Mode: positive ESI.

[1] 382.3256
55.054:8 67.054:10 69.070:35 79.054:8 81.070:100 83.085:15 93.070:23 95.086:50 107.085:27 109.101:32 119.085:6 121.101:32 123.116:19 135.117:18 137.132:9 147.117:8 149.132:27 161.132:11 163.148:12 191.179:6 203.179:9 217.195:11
Likely formula C23H40O3 ([M+NH4]+, ion C23H44NO3+). Elutes at 10.1 min.
Peaks:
  55.054 C4H7+
  67.054 C5H7+
  69.070 C5H9+
  79.054 C6H7+
  81.070 C6H9+
  83.085 C6H11+
  93.070 C7H9+
  95.086 C7H11+
  107.085 C8H11+
  109.101 C8H13+
  119.085 C9H11+
  121.101 C9H13+
  123.116 C9H15+
  135.117 C10H15+
  137.132 C10H17+
  147.117 C11H15+
  149.132 C11H17+
  161.132 C12H17+
  163.148 C12H19+
  191.179 C14H23+
  203.179 C15H23+

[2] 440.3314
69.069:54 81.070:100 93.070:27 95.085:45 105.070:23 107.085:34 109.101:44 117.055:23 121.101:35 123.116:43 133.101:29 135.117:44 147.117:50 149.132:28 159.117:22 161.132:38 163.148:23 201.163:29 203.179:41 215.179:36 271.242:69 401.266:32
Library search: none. Ranked ion formulas (unconfirmed): C25H46NO5+ (score 0.26, explains 89%); C29H46NS+ (score 0.10, explains 96%). Low-mass fragments fit 163.148 C12H19+, 161.132 C12H17+, 159.117 C12H15+, 149.132 C11H17+, 147.117 C11H15+, 135.117 C10H15+, 133.101 C10H13+, 123.116 C9H15+, 121.101 C9H13+, 117.055 C5H9O3+, 109.101 C8H13+, 107.085 C8H11+, 105.070 C8H9+, 95.085 C7H11+, 93.070 C7H9+, 81.070 C6H9+, 69.069 C5H9+. Elutes at 9.4 min.

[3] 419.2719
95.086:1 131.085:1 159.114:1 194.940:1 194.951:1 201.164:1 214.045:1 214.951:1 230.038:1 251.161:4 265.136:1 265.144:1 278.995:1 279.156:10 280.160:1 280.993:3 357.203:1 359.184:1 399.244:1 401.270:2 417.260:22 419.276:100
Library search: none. Ranked ion formulas (unconfirmed): C20H39N2O7+ (score 0.13, explains 46%). Elutes at 8.2 min.

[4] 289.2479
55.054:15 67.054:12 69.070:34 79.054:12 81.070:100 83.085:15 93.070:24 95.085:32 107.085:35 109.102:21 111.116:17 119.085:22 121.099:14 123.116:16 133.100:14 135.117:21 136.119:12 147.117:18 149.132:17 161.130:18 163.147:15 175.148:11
Tentative composition C20H33O+. Elutes at 8.8 min.
Peaks:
  55.054 C4H7+
  67.054 C5H7+
  69.070 C5H9+
  79.054 C6H7+
  81.070 C6H9+
  83.085 C6H11+
  93.070 C7H9+
  95.085 C7H11+
  107.085 C8H11+
  109.102 C8H13+
  111.116 C8H15+
  119.085 C9H11+
  123.116 C9H15+
  133.100 C10H13+
  135.117 C10H15+
  147.117 C11H15+
  149.132 C11H17+
  163.147 C12H19+
  175.148 C13H19+

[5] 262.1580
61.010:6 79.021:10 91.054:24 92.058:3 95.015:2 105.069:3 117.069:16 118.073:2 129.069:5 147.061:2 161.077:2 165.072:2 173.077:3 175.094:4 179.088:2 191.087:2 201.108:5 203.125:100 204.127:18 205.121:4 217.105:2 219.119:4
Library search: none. No formula scored well. Low-mass fragments fit 129.069 C10H9+, 117.069 C9H9+, 91.054 C7H7+. Often a marker: 91.054 (benzyl or tropylium); isomers are possible. Elutes at 7.6 min.

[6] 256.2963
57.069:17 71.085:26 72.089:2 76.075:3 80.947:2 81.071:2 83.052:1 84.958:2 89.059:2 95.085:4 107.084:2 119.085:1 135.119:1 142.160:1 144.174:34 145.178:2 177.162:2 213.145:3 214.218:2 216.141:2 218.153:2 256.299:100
Tentative composition C17H38N+. A better scan would help confirm this. Elutes at 7.6 min.
Peaks:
  57.069 C4H9+
  71.085 C5H11+
  142.160 C9H20N+
  144.174 C9H22N+
  256.299 C17H38N+ (precursor)

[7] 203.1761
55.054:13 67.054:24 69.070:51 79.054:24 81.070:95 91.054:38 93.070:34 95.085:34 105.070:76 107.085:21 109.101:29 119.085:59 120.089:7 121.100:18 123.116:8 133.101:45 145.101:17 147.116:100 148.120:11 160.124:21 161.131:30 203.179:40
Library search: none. No formula scored well. Precursor loses C3H6 to 161.131. Low-mass fragments fit 123.116 C9H15+, 109.101 C8H13+, 95.085 C7H11+, 81.070 C6H9+, 69.070 C5H9+, 67.054 C5H7+, 55.054 C4H7+. Elutes at 9.0 min.

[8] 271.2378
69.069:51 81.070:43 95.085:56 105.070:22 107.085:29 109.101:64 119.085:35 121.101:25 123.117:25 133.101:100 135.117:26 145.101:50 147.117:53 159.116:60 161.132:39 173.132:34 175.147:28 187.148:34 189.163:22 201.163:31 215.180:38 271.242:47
Tentative composition C20H31+. Elutes at 8.6 min.
Peaks:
  69.069 C5H9+
  81.070 C6H9+
  95.085 C7H11+
  105.070 C8H9+
  107.085 C8H11+
  109.101 C8H13+
  119.085 C9H11+
  121.101 C9H13+
  123.117 C9H15+
  133.101 C10H13+
  135.117 C10H15+
  145.101 C11H13+
  147.117 C11H15+
  159.116 C12H15+
  161.132 C12H17+
  173.132 C13H17+ (loss of C7H14)
  175.147 C13H19+ (loss of C7H12)
  187.148 C14H19+ (loss of C6H12)
  189.163 C14H21+ (loss of C6H10)
  201.163 C15H21+ (loss of C5H10)
  215.180 C16H23+ (loss of C4H8)
  271.242 C20H31+ (precursor)

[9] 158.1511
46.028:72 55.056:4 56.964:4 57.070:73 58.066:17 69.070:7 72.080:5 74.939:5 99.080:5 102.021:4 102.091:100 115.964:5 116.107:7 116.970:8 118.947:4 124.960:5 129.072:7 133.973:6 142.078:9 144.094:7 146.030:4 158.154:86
Likely formula C9H19NO ([M+H]+, ion C9H20NO+). Elutes at 7.8 min.
Peaks:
  46.028 CH4NO+
  57.070 C4H9+
  58.066 C3H8N+
  69.070 C5H9+ (loss of C4H11NO)
  72.080 C4H10N+ (loss of C5H10O)
  99.080 C6H11O+ (loss of C3H9N)
  102.091 C5H12NO+ (loss of C4H8)
  116.107 C6H14NO+ (loss of C3H6)
  158.154 C9H20NO+ (precursor)

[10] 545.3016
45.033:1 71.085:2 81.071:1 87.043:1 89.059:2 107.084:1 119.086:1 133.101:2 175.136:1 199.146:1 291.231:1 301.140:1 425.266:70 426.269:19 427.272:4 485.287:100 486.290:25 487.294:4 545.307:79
Tentative composition C29H46NaO8+. Elutes at 9.6 min.
Peaks:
  485.287 C27H42NaO6+ (loss of C2H4O2)
  545.307 C29H46NaO8+ (precursor)
Possible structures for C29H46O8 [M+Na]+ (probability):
  COC(=O)CCC(C)C1CCC2C3C(O)C(O)C4CC(OC(C)=O)CCC4(C)C3CC(OC(C)=O)C12C: 0.14
  COCOC1CCC2(C)C(C1)CC(OC(C)=O)C1C2CC(OC(C)=O)C2(C)C1CCC2C1(C)OCCO1: 0.06
  COC(=O)CCC(C)C1CCC2C3C(OC(C)=O)CC4CC(O)CC(O)C4(C)C3CC(OC(C)=O)C12C: 0.05
  COC(=O)CCC(C)C1(O)CCC2C3C(OC(C)=O)CC4(O)CC(OC(C)=O)CCC4(C)C3CCC21C: 0.04
  other: 0.71

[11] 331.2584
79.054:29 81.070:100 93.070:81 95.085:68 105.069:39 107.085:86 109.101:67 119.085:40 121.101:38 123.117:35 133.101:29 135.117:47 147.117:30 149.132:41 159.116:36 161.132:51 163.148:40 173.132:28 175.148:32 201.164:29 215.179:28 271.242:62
Likely formula C22H34O2 ([M+H]+, ion C22H35O2+). Elutes at 9.5 min.
Peaks:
  79.054 C6H7+
  81.070 C6H9+
  93.070 C7H9+
  95.085 C7H11+
  105.069 C8H9+
  107.085 C8H11+
  109.101 C8H13+
  119.085 C9H11+
  121.101 C9H13+
  123.117 C9H15+
  133.101 C10H13+
  135.117 C10H15+
  147.117 C11H15+
  149.132 C11H17+
  159.116 C12H15+
  161.132 C12H17+
  163.148 C12H19+
  173.132 C13H17+
  175.148 C13H19+
  201.164 C15H21+
  215.179 C16H23+
  271.242 C20H31+ (loss of C2H4O2)

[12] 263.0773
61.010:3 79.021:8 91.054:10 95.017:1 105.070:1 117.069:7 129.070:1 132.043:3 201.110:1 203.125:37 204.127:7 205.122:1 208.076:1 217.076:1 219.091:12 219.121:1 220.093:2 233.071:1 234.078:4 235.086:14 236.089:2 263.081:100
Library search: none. No formula scored well. Low-mass fragments fit 117.069 C9H9+. Elutes at 8.3 min.

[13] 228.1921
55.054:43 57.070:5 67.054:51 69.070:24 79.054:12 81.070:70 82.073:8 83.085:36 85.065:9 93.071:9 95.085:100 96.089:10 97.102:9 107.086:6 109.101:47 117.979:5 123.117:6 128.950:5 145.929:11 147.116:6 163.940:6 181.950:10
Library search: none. No formula scored well. Elutes at 7.7 min.

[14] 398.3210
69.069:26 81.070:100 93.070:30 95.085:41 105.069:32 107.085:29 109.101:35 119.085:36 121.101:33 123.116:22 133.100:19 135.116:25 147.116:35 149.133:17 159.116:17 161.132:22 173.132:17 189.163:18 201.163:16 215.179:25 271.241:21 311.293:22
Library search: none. Ranked ion formulas (unconfirmed): C23H44NO4+ (score 0.54, explains 100%). Assuming C23H44NO4+: fragments: 311.293 C20H39O2+, 271.241 C20H31+, 215.179 C16H23+, 201.163 C15H21+, 189.163 C14H21+, 173.132 C13H17+, 161.132 C12H17+, 159.116 C12H15+, 149.133 C11H17+, 147.116 C11H15+, 135.116 C10H15+, 133.100 C10H13+, 123.116 C9H15+, 121.101 C9H13+, 119.085 C9H11+, 109.101 C8H13+, 107.085 C8H11+, 105.069 C8H9+, 95.085 C7H11+, 93.070 C7H9+, 81.070 C6H9+, 69.069 C5H9+. Elutes at 8.9 min.

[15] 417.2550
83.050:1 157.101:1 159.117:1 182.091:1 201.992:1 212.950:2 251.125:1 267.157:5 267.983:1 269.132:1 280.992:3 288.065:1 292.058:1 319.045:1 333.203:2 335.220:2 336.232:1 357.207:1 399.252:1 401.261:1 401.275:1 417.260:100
Tentative composition C21H38FN2O3S+. Elutes at 7.9 min.

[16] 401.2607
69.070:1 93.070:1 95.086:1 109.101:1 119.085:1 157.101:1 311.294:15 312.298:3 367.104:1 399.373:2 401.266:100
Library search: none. No formula scored well. Low-mass fragments fit 95.086 C7H11+, 93.070 C7H9+. Elutes at 9.2 min.

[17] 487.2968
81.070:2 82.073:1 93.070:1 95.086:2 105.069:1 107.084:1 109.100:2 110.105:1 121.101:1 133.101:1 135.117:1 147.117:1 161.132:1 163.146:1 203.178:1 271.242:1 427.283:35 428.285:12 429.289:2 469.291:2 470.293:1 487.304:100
Tentative composition C27H44NaO6+. Another ion of the same compound would help confirm this. Elutes at 10.0 min.
Peaks:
  81.070 C6H9+
  95.086 C7H11+
  109.100 C8H13+
  427.283 C25H40NaO4+ (loss of C2H4O2)
  469.291 C27H42NaO5+ (loss of H2O)
  487.304 C27H44NaO6+ (precursor)

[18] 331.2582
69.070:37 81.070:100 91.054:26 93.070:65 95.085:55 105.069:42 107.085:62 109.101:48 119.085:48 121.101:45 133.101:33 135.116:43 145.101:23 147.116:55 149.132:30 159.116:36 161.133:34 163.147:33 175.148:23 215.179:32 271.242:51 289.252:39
Likely formula C22H34O2 ([M+H]+, ion C22H35O2+). Elutes at 9.6 min.
Peaks:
  69.070 C5H9+
  81.070 C6H9+
  91.054 C7H7+
  93.070 C7H9+
  95.085 C7H11+
  105.069 C8H9+
  107.085 C8H11+
  109.101 C8H13+
  119.085 C9H11+
  121.101 C9H13+
  133.101 C10H13+
  135.116 C10H15+
  145.101 C11H13+
  147.116 C11H15+
  149.132 C11H17+
  159.116 C12H15+
  161.133 C12H17+
  163.147 C12H19+
  175.148 C13H19+
  215.179 C16H23+
  271.242 C20H31+ (loss of C2H4O2)
  289.252 C20H33O+ (loss of C2H2O)

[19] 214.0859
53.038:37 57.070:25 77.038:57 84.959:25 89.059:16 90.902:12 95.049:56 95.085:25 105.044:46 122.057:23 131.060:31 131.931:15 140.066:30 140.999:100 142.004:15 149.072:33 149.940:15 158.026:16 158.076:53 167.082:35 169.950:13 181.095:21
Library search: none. No formula scored well. Precursor loses C4H8 to 158.026. Low-mass fragments fit 105.044 C6H5N2+, 95.049 C6H7O+, 89.059 C4H9O2+, 77.038 C6H5+, 57.070 C4H9+, 53.038 C4H5+. Often a marker: 89.059 (polyethylene glycol unit); isomers are possible. Elutes at 7.9 min.

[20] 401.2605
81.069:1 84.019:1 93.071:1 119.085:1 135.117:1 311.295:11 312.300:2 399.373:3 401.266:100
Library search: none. No formula scored well. Low-mass fragments fit 135.117 C10H15+, 81.069 C6H9+. Elutes at 9.2 min.

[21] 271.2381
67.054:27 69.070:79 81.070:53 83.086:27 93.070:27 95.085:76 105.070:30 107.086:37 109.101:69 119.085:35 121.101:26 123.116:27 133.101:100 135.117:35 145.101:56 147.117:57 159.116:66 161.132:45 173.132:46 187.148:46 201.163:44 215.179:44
Tentative composition C20H31+. Elutes at 8.7 min.
Peaks:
  67.054 C5H7+
  69.070 C5H9+
  81.070 C6H9+
  83.086 C6H11+
  93.070 C7H9+
  95.085 C7H11+
  105.070 C8H9+
  107.086 C8H11+
  109.101 C8H13+
  119.085 C9H11+
  121.101 C9H13+
  123.116 C9H15+
  133.101 C10H13+
  135.117 C10H15+
  145.101 C11H13+
  147.117 C11H15+
  159.116 C12H15+
  161.132 C12H17+
  173.132 C13H17+ (loss of C7H14)
  187.148 C14H19+ (loss of C6H12)
  201.163 C15H21+ (loss of C5H10)
  215.179 C16H23+ (loss of C4H8)

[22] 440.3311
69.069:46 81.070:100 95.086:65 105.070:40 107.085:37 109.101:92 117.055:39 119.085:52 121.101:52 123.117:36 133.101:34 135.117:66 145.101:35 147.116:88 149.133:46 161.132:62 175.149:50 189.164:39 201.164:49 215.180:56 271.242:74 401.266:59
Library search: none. Ranked ion formulas (unconfirmed): C25H46NO5+ (score 0.25, explains 89%). Low-mass fragments fit 161.132 C12H17+, 149.133 C11H17+, 147.116 C11H15+, 145.101 C11H13+, 135.117 C10H15+, 133.101 C10H13+, 123.117 C9H15+, 121.101 C9H13+, 119.085 C9H11+, 117.055 C5H9O3+, 109.101 C8H13+, 107.085 C8H11+, 105.070 C8H9+, 95.086 C7H11+, 81.070 C6H9+, 69.069 C5H9+. Elutes at 9.3 min.

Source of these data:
Source: Taonia atomaria
Mass spectrometer: LCMS q-Tof
Preparation in this study: Fronds dipped 5 s in methanol; UHPLC (Kinetex phenylhexyl) with Bruker QToF Impact II, positive ESI; XCMS processing.
Run details: material: algal surface extract; extract: methanol, 5 s dip
Title: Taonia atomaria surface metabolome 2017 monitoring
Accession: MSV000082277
